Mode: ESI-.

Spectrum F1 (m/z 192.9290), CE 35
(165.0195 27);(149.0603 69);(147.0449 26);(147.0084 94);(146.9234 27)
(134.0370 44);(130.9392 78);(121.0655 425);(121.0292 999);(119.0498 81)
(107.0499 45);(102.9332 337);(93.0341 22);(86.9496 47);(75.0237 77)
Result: Reads as inorganic or metal-containing ion. A better scan would help confirm this. Confidence 0.78. The spectrum may be mixed. RT 501 s.

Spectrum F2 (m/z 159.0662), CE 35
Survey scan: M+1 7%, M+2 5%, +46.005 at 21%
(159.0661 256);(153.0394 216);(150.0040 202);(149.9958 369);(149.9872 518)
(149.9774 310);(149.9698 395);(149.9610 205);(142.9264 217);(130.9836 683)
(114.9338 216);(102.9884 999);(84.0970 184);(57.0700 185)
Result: Best ion formula, uncertain: C7H11O4-. A better scan would help confirm this. Much of the strong signal is not assigned to this ion. RT 508 s.

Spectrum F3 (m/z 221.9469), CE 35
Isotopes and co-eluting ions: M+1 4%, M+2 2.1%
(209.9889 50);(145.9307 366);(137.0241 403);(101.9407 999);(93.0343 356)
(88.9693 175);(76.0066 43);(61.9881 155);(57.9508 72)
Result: Reads as metal adduct ion. Confidence 0.56. RT 502 s.

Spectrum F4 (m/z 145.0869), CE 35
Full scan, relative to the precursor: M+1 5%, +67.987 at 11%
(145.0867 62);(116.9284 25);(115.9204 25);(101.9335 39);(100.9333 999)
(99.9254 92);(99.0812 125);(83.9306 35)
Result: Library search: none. Formula: undetermined. Mass differences fit CH2O2 to 99.0812. RT 508 s.

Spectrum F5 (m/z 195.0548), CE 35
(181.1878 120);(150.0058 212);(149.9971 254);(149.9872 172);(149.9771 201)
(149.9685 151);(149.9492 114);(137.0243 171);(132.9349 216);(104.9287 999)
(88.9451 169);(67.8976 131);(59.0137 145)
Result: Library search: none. Formula: undetermined. The spectrum may be mixed. RT 501 s.

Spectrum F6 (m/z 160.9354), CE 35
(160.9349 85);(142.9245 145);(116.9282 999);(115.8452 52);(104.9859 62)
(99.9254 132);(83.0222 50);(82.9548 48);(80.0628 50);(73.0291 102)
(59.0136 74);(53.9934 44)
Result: Reads as inorganic or metal-containing ion. Confidence 0.80. The spectrum may be mixed. RT 505 s.

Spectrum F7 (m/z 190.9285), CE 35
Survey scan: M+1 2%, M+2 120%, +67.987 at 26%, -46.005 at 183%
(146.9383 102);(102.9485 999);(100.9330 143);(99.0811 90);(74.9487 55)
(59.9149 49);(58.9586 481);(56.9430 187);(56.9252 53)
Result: Reads as inorganic or metal-containing ion. Confidence 0.80. RT 507 s.

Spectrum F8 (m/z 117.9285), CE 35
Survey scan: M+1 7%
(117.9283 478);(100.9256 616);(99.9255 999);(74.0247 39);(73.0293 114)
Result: Reads as inorganic or metal-containing ion. Confidence 0.80. RT 506 s.

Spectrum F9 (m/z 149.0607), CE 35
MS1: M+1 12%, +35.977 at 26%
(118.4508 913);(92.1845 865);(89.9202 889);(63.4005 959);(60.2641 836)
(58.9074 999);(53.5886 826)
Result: Composition C9H9O2-; not identified further. A better scan would help confirm this. Much of the strong signal is not assigned to this ion. RT 501 s.

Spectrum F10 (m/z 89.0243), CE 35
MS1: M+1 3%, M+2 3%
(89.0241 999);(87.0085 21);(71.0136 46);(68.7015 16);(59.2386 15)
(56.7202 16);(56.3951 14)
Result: Composition C3H5O3-; not identified further. A better scan would help confirm this. RT 500 s.

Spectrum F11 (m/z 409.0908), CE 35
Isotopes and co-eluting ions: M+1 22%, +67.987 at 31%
(402.9042 136);(270.1223 173);(240.2439 140);(206.9901 142) [C7H4NaO6-];(193.0503 999) [C10H9O4-]
(162.9696 185);(149.0607 135) [C9H9O2-];(121.0656 237) [C8H9O-];(121.0292 197) [C7H5O2-];(117.8747 154)
(79.0546 149) [C6H7-];(77.0343 128)
Result: Ion C20H18NaO8-, likely [M+Na-2H]- of C20H20O8; structure open. This ion alone may not settle the call. Confidence 0.85. RT 501 s.

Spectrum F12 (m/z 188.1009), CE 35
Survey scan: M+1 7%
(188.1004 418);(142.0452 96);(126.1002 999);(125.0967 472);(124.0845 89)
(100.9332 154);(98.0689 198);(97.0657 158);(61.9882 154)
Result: Composition C9H15O4-; not identified further. What was isolated is the M+1 isotope of that ion. RT 505 s.

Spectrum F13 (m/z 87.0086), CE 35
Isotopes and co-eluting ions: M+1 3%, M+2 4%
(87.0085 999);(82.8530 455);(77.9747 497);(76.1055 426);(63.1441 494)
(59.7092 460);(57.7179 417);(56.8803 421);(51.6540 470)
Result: Composition C3H3O3-; not identified further. May be an in-source fragment. Much of the strong signal is not assigned to this ion. RT 503 s.

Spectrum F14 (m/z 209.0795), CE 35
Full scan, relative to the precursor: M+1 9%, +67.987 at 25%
(209.0794 999) [C9H14NaO4- precursor];(194.0320 211);(181.0841 487) [C8H14NaO3- (CO lost)];(141.0917 896) [C8H13O2- (CHNaO2 lost)];(81.9324 228)
(81.0989 220);(59.0136 287) [C2H3O2-];(55.0151 234)
Result: Ion C9H14NaO4-, likely [M+Na-2H]- of C9H16O4; structure open. This ion alone may not settle the call. Confidence 0.85. RT 506 s.

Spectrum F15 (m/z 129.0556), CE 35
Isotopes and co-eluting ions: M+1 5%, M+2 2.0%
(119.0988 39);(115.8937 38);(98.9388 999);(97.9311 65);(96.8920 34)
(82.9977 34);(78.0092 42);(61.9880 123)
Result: Best ion formula, uncertain: C6H9O3-. A better scan would help confirm this. Much of the strong signal is not assigned to this ion. RT 504 s.

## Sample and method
Species: Homo sapiens
Acquired on: Thermo Fusion Tribrid Orbitrap
Run details: clinical group: non-IBD control; material: colon biopsy; treatment: none (non-IBD control); chromatography: Reversed phase; ACQUITY UPLC CSH C18 (100 x 1 mm, 1.7 um); sample source: Biopsy; factor: Control
Dataset: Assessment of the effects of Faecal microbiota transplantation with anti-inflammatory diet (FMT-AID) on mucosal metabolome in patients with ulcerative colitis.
